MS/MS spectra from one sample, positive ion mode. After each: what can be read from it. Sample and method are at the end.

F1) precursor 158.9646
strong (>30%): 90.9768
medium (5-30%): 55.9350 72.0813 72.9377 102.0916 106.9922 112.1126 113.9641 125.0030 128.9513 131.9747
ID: Reads as inorganic or metal-containing ion. Estimated probability 0.80. RT 264 s.

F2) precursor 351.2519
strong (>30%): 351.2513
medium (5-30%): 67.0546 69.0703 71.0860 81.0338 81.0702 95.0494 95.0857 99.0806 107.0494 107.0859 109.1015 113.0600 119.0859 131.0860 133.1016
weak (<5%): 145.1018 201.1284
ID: Small ions: 145.1018 C11H13+, 133.1016 C10H13+, 131.0860 C10H11+, 119.0859 C9H11+, 113.0600 C6H9O2+, 109.1015 C8H13+, 107.0859 C8H11+, 107.0494 C7H7O+, 99.0806 C6H11O+, 95.0857 C7H11+, 95.0494 C6H7O+, 81.0702 C6H9+, 81.0338 C5H5O+, 71.0860 C5H11+, 69.0703 C5H9+, 67.0546 C5H7+. RT 258 s.

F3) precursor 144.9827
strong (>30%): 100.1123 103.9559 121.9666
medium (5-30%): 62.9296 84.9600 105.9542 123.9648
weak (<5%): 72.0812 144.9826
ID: Reads as inorganic or metal-containing ion. Estimated probability 0.80. RT 264 s.

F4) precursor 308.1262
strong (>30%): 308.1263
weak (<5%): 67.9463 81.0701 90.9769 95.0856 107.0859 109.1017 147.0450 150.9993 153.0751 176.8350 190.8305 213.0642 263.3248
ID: The ion is C17H19NNaO3+. This ion alone may not settle the call. RT 275 s.

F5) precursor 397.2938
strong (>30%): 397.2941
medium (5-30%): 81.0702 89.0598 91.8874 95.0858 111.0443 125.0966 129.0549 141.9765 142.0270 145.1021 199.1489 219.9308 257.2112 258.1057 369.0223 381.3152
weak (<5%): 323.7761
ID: Tentative composition C21H42NaO5+. This ion alone may not settle the call. RT 256 s.

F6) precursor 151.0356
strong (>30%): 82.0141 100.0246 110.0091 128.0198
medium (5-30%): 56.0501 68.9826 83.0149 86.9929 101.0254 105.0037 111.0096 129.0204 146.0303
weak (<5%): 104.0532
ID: Probably not a sample metabolite as such: magnesium adduct ion, MgC5H7N2O2+. Estimated probability 0.79. RT 273 s.

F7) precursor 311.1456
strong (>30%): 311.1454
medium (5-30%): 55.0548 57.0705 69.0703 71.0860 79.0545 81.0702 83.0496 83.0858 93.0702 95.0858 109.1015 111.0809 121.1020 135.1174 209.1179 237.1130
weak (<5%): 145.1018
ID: Small ions: 145.1018 C11H13+, 135.1174 C10H15+, 121.1020 C9H13+, 111.0809 C7H11O+, 109.1015 C8H13+, 95.0858 C7H11+, 93.0702 C7H9+, 83.0858 C6H11+, 83.0496 C5H7O+, 81.0702 C6H9+, 79.0545 C6H7+, 71.0860 C5H11+, 69.0703 C5H9+, 57.0705 C4H9+, 55.0548 C4H7+. RT 276 s.

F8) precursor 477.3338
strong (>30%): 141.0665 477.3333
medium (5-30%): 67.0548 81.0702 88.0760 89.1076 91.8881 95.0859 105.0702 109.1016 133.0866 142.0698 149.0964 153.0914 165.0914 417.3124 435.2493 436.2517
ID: Losses from the precursor: C2H4O2 to 417.3124. Ranked ion formulas (unconfirmed): C27H45N2O5+ (81% of fragment height). Under C27H45N2O5+: fragment formulas: 417.3124 C25H41N2O3+, 165.0914 C10H13O2+, 153.0914 C9H13O2+, 149.0964 C10H13O+, 141.0665 C6H9N2O2+, 109.1016 C8H13+, 105.0702 C8H9+, 95.0859 C7H11+, 89.1076 C4H13N2+, 88.0760 C4H10NO+, 81.0702 C6H9+, 67.0548 C5H7+. RT 278 s.

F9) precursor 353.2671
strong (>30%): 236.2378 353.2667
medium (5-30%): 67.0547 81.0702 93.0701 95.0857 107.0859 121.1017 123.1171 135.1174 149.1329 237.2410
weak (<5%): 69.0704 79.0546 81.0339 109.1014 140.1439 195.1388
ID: Small ions: 149.1329 C11H17+, 135.1174 C10H15+, 123.1171 C9H15+, 121.1017 C9H13+, 107.0859 C8H11+, 95.0857 C7H11+, 93.0701 C7H9+, 81.0702 C6H9+, 67.0547 C5H7+. RT 270 s.

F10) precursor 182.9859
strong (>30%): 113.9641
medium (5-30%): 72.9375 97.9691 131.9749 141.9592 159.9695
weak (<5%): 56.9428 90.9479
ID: Reads as inorganic or metal-containing ion. Estimated probability 0.80. RT 256 s.

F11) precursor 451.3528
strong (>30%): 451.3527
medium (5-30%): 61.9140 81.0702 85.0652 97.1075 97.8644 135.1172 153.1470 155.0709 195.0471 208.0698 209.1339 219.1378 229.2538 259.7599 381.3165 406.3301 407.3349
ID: Tentative composition C24H48N2NaO4+. This scan alone may not settle the call. Estimated probability 0.79. RT 275 s.
Fragment ions: 81.0702 C6H9+; 85.0652 C5H9O+; 135.1172 C10H15+; 155.0709 C8H11O3+; 209.1339 C16H17+; 219.1378 C14H19O2+; 229.2538 C15H33O+; 406.3301 C23H45NNaO3+ loss of CH3NO; 451.3527 C24H48N2NaO4+ precursor

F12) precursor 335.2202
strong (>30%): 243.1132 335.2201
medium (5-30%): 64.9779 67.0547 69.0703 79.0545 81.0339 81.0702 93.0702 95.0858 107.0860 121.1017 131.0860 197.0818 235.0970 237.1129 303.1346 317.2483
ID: C18H32NaO4+; most likely C18H32O4 as [M+Na]+. No structure assigned. Estimated probability 0.82. RT 272 s.
Fragment ions: 67.0547 C5H7+; 69.0703 C5H9+; 79.0545 C6H7+; 81.0339 C5H5O+; 81.0702 C6H9+; 93.0702 C7H9+; 95.0858 C7H11+; 107.0860 C8H11+; 121.1017 C9H13+; 131.0860 C10H11+; 335.2201 C18H32NaO4+ precursor

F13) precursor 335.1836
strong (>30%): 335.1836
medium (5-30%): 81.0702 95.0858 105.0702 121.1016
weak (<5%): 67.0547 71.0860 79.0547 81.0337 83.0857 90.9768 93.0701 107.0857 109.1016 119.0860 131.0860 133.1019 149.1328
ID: C17H28NaO5+; most likely C17H28O5 as [M+Na]+. No structure assigned. This scan alone may not settle the call. Estimated probability 0.72. RT 262 s.
Fragment ions: 67.0547 C5H7+; 71.0860 C5H11+; 79.0547 C6H7+; 81.0337 C5H5O+; 81.0702 C6H9+; 83.0857 C6H11+; 93.0701 C7H9+; 95.0858 C7H11+; 105.0702 C8H9+; 107.0857 C8H11+; 109.1016 C8H13+; 119.0860 C9H11+; 121.1016 C9H13+; 131.0860 C10H11+; 133.1019 C10H13+; 149.1328 C11H17+; 335.1836 C17H28NaO5+ precursor

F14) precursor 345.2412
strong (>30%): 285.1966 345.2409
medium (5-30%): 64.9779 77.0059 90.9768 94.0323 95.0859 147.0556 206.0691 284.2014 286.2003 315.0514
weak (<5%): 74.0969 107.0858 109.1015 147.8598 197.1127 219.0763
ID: Small ions: 109.1015 C8H13+, 107.0858 C8H11+, 95.0859 C7H11+, 74.0969 C4H12N+. RT 265 s.

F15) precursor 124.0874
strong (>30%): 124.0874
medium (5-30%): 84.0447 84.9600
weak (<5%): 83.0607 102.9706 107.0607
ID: Tentative composition C6H10N3+. The call may need more than this one scan. RT 258 s.

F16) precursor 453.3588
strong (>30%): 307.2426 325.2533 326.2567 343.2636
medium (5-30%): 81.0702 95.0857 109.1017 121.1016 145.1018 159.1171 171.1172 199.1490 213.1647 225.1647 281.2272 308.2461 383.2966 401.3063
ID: The ion is C27H49O5+. Much of the strong signal is not assigned to this ion. RT 263 s.

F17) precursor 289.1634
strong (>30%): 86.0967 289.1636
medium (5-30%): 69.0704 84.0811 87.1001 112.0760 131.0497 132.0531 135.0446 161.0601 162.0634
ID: Tentatively Piperanine, O=C(C=CCCc1ccc2c(c1)OCO2)N1CCCCC1 or a related isomer (C17H21NO3, [M+H]+). The selected precursor is its M+1 isotope peak. Estimated probability 0.51. RT 276 s.

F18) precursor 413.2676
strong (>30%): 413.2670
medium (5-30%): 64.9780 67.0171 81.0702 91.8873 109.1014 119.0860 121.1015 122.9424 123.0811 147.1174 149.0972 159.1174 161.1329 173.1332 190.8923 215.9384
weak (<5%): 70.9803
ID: C24H38NaO4+; most likely C24H38O4 as [M+Na]+. No structure assigned. Estimated probability 0.70. RT 265 s.
Possible structures for C24H38O4 [M+Na]+ (probability): 32% Apocholic acid, CC(CCC(=O)O)C1CCC2=C3CCC4CC(O)CCC4(C)C3CC(O)C21C; 68% other
Fragment ions: 67.0171 C4H3O+; 81.0702 C6H9+; 109.1014 C8H13+; 119.0860 C9H11+; 121.1015 C9H13+; 123.0811 C8H11O+; 147.1174 C11H15+; 149.0972 C10H13O+; 159.1174 C12H15+; 161.1329 C12H17+; 173.1332 C13H17+; 413.2670 C24H38NaO4+ precursor

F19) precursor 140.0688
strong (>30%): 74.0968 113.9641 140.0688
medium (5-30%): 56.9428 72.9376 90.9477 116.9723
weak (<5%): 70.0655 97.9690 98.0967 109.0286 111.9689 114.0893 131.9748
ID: Reads as inorganic or metal-containing ion. This scan alone may not settle the call. Estimated probability 0.78. RT 272 s.

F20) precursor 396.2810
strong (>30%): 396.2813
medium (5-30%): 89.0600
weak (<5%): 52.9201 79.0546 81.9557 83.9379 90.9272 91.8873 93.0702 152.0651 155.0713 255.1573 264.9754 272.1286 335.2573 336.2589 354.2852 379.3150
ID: Tentative composition C21H40NaO5+. The selected precursor is its M+1 isotope peak. RT 263 s.

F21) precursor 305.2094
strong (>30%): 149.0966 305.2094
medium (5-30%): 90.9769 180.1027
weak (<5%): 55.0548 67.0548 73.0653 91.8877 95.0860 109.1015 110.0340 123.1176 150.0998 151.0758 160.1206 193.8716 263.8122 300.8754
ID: Small ions: 123.1176 C9H15+, 109.1015 C8H13+, 95.0860 C7H11+, 73.0653 C4H9O+, 67.0548 C5H7+, 55.0548 C4H7+. RT 275 s.

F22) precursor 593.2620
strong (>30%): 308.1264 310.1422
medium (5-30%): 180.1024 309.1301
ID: The ion is C34H38N2NaO6+. This scan alone may not settle the call. Estimated probability 0.90. RT 276 s.
Fragment ions: 180.1024 C10H14NO2+; 308.1264 C17H19NNaO3+; 310.1422 C17H21NNaO3+

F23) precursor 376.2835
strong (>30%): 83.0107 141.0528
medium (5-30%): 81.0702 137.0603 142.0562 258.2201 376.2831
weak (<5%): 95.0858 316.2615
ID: C21H39NNaO3+; most likely C21H39NO3 as [M+Na]+. No structure assigned. This ion alone may not settle the call. Estimated probability 0.84. RT 268 s.
Fragment ions: 81.0702 C6H9+; 83.0107 C2H4NaO2+; 95.0858 C7H11+; 137.0603 C8H9O2+; 141.0528 C5H10NaO3+; 258.2201 C16H29NNa+; 316.2615 C19H35NNaO+ loss of C2H4O2; 376.2831 C21H39NNaO3+ precursor

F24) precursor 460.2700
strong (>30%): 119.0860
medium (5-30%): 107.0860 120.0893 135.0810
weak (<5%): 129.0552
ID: Ranked ion formulas (unconfirmed): C26H38NO6+ (89% of fragment height). Under C26H38NO6+: fragment formulas: 135.0810 C9H11O+, 129.0552 C6H9O3+, 119.0860 C9H11+, 107.0860 C8H11+. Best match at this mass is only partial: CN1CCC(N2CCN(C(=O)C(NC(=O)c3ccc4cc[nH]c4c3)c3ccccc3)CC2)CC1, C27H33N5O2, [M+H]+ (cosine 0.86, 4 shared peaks). RT 277 s.

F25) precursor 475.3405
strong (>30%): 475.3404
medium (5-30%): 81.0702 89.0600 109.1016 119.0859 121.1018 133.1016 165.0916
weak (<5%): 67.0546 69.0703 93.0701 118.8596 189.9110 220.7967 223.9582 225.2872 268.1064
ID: C27H48NaO5+; most likely C27H48O5 as [M+Na]+. No structure assigned. This scan alone may not settle the call. Estimated probability 0.72. RT 259 s.
Fragment ions: 67.0546 C5H7+; 69.0703 C5H9+; 81.0702 C6H9+; 93.0701 C7H9+; 109.1016 C8H13+; 119.0859 C9H11+; 121.1018 C9H13+; 133.1016 C10H13+; 165.0916 C10H13O2+; 475.3404 C27H48NaO5+ precursor

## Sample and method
Species: Homo sapiens
Instrument: Q Exactive
Preparation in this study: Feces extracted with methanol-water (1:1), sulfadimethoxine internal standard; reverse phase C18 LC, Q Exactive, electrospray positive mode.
Treatment: omnivore diet
Method: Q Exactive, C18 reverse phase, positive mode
Material: feces
Extract: methanol-water (1:1)
Material form: aqueous
Title: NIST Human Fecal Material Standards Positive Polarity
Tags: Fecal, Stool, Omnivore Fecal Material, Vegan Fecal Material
